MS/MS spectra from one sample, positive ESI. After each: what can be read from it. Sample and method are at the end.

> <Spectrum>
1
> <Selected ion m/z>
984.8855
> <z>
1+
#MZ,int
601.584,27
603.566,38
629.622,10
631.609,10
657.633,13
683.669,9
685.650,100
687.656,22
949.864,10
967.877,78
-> Tentative composition C63H118NO6+. This scan alone may not settle the call. tR 72.7 min.

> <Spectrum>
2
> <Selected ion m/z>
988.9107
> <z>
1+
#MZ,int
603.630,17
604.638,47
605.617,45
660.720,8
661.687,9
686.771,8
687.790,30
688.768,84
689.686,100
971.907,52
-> Tentative composition C63H120NO6+. What was isolated is the M+2 isotope of that ion. tR 73.2 min.

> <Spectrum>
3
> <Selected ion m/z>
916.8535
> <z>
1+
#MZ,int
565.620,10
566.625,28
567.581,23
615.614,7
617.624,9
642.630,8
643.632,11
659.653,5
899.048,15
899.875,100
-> Tentative composition C59H112NO5+. What was isolated is the M+2 isotope of that ion. tR 72.9 min.

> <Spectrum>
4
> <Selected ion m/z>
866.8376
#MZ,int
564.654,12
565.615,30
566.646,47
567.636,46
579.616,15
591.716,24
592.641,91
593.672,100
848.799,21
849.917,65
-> Tentative composition C55H110NO5+. What was isolated is the M+2 isotope of that ion. tR 73.0 min.

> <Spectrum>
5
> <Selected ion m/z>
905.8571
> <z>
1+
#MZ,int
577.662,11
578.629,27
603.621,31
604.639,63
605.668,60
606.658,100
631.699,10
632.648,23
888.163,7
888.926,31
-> Tentative composition C57H113N2O5+. This scan alone may not settle the call. tR 73.1 min.

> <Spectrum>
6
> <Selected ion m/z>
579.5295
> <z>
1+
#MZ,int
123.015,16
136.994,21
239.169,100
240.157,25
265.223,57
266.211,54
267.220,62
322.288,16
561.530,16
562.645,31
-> The ion is C37H71O4+. This scan alone may not settle the call. tR 73.0 min.

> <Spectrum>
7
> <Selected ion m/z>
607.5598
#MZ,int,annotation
95.085,72,C7H11+
97.101,34,C7H13+
109.101,52,C8H13+
111.116,21,C8H15+
121.101,12,C9H13+
123.116,31,C9H15+
135.116,10,C10H15+
137.132,14,C10H17+
267.267,13,C18H35O+
607.563,100,C39H75O4+ (precursor)
-> Tentative composition C39H75O4+. This scan alone may not settle the call. Estimated probability 0.76. tR 72.7 min.

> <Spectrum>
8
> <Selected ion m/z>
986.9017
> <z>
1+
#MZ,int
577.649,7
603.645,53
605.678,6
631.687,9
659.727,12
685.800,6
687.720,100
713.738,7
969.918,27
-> The ion is C63H120NO6+. Likely class: Glycerolipids. This scan alone may not settle the call. Estimated probability 0.94. tR 73.1 min.

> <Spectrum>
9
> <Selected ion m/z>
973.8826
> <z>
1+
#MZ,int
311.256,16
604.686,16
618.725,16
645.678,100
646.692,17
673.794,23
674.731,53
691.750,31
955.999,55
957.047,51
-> Tentative composition C61H117N2O6+. This ion alone may not settle the call. tR 72.7 min.

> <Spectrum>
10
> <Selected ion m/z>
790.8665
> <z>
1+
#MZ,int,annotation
184.073,1,
506.565,1,C35H72N+
520.580,1,C36H74N+
534.596,11,C37H76N+
535.600,4,
538.591,1,C36H76NO+
562.627,1,C39H80N+
772.862,4,C54H110N+
773.867,2,
790.871,100,C54H112NO+ (precursor)
-> Tentatively N,N-dioctadecyloctadecan-1-amine oxide, CCCCCCCCCCCCCCCCCC[N+]([O-])(CCCCCCCCCCCCCCCCCC)CCCCCCCCCCCCCCCCCC or a related isomer (C54H111NO, [M+H]+). Estimated probability 0.60. tR 72.7 min.
Ranked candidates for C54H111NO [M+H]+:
N,N-dioctadecyloctadecan-1-amine oxide, CCCCCCCCCCCCCCCCCC[N+]([O-])(CCCCCCCCCCCCCCCCCC)CCCCCCCCCCCCCCCCCC 60%
none of these 40%

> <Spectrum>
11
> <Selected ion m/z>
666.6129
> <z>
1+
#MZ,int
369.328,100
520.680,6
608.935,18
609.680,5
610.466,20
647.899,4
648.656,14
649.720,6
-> Tentative composition C45H80NO2+. This scan alone may not settle the call. Some main peaks are unassigned, so the spectrum may be mixed. tR 72.7 min.

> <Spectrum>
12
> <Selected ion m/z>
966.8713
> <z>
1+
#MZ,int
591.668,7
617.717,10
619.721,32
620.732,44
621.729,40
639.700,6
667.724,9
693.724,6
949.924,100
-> Tentative composition C63H114NO5+. What was isolated is the M+2 isotope of that ion. tR 72.8 min.

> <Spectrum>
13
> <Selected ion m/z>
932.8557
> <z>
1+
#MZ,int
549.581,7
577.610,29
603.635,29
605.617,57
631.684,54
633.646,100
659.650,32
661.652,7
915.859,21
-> Tentative composition C59H114NO6+. tR 72.7 min.

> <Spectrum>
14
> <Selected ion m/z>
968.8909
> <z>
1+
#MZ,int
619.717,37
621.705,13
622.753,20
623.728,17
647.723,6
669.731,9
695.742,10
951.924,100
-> Tentative composition C63H118NO5+. This scan alone may not settle the call. tR 73.4 min.

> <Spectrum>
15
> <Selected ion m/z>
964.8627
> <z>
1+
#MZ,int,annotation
597.483,27,
603.531,33,C39H71O4+
625.515,38,C41H69O4+
653.544,27,
659.595,74,C43H79O4+
660.600,33,
679.562,33,C45H75O4+
681.577,100,C45H77O4+
682.581,45,
707.593,31,C47H79O4+
-> Tentative composition C63H114NO5+. This scan alone may not settle the call. Estimated probability 0.73. tR 72.7 min.

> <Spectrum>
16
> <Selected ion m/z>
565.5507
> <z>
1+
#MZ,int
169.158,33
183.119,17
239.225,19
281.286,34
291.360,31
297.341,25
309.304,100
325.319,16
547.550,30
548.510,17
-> By mass alone: 169.158 C11H21O+. tR 73.2 min.

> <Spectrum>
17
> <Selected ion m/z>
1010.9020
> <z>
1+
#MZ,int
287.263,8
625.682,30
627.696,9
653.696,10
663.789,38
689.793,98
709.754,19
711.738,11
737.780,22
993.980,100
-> Tentative composition C65H120NO6+. This scan alone may not settle the call. tR 73.2 min.

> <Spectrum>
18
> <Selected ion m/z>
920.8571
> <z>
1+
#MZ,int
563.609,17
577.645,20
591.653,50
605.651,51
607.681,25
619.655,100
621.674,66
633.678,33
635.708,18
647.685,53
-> Tentative composition C58H114NO6+. tR 73.0 min.

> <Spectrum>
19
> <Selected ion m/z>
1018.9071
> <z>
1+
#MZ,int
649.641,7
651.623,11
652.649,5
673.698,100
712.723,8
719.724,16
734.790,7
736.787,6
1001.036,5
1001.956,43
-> Tentative composition C67H120NO5+. This scan alone may not settle the call. tR 73.4 min.

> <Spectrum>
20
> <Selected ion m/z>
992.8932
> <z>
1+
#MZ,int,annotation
623.506,4,
625.571,15,
626.564,6,
647.658,100,
709.653,7,
710.699,12,C45H92NO4+
719.764,10,C49H99O2+
735.760,6,
975.821,41,
-> Tentative composition C65H118NO5+. This scan alone may not settle the call. Estimated probability 0.72. tR 73.3 min.

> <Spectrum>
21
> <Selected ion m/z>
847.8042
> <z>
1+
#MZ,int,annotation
95.085,15,C7H11+
97.101,53,C7H13+
109.101,13,C8H13+
111.116,31,C8H15+
184.073,9,
229.215,20,C14H29O2+
257.246,85,C16H33O2+
285.278,100,C18H37O2+
579.533,15,C37H71O4+
591.570,14,C39H75O3+
-> Tentative composition C55H107O5+. tR 73.0 min.

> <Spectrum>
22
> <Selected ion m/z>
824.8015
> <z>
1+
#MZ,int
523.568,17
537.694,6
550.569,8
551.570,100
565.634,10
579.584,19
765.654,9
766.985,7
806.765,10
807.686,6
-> Tentative composition C52H106NO5+. This scan alone may not settle the call. Some main peaks are unassigned, so the spectrum may be mixed. tR 72.8 min.

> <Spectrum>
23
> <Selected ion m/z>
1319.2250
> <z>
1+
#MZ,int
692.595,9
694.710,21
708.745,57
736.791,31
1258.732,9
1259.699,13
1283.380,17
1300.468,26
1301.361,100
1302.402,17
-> Tentative composition C90H160NO4+. This ion alone may not settle the call. tR 73.3 min.

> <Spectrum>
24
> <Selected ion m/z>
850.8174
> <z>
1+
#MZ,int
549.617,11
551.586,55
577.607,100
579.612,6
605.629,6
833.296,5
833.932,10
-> Tentative composition C54H108NO5+. This scan alone may not settle the call. Some main peaks are unassigned, so the spectrum may be mixed. tR 72.7 min.

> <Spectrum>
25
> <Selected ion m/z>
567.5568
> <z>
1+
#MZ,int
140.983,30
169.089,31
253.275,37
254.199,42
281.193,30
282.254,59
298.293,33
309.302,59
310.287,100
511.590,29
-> Tentative composition C39H71N2+. This scan alone may not settle the call. tR 73.1 min.

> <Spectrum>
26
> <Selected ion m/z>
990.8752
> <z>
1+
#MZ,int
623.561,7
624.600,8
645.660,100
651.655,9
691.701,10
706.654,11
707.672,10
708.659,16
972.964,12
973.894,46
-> Tentative composition C65H116NO5+. This scan alone may not settle the call. tR 72.8 min.

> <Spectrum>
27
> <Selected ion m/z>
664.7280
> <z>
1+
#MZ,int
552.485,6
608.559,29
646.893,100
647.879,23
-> Likely inorganic or metal-containing ion. Estimated probability 0.80. tR 73.4 min.

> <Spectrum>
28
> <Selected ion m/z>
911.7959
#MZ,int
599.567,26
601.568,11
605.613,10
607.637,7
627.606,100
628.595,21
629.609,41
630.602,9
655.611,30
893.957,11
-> The ion is C57H108NaO6+. This scan alone may not settle the call. tR 72.8 min.

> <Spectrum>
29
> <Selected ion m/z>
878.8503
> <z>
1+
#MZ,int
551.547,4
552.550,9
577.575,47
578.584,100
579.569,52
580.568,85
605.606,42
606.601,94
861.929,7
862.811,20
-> Tentative composition C56H112NO5+. This scan alone may not settle the call. tR 73.3 min.

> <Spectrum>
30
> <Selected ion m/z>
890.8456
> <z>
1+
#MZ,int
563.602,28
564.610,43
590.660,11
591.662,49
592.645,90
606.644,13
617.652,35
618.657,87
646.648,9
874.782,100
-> Tentative composition C57H112NO5+. This scan alone may not settle the call. tR 73.0 min.

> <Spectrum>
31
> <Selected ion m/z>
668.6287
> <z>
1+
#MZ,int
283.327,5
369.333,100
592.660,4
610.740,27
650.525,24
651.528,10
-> The ion is C45H82NO2+. This scan alone may not settle the call. Some main peaks are unassigned, so the spectrum may be mixed. tR 73.2 min.

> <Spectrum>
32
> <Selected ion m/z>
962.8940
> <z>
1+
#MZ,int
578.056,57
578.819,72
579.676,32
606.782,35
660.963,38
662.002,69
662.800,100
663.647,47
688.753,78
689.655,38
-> Tentative composition C61H118NO6+. What was isolated is the M+2 isotope of that ion. tR 73.1 min.

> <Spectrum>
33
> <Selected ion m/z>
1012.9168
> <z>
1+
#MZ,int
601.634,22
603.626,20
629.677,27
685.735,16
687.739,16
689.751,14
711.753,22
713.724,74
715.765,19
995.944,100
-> Tentative composition C65H122NO6+. tR 73.3 min.

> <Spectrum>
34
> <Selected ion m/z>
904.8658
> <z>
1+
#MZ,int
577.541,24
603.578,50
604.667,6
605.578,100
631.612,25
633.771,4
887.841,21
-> Tentative composition C58H114NO5+. This scan alone may not settle the call. tR 73.4 min.

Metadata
Sample origin: Homo sapiens
Mass spectrometer: LTQ Orbitrap Velos
Method: lipidomics, positive mode
Treatment: MERS-CoV delta35 mutant infection
Material: Calu-3 2B4 cells
Time: 0 hours
Data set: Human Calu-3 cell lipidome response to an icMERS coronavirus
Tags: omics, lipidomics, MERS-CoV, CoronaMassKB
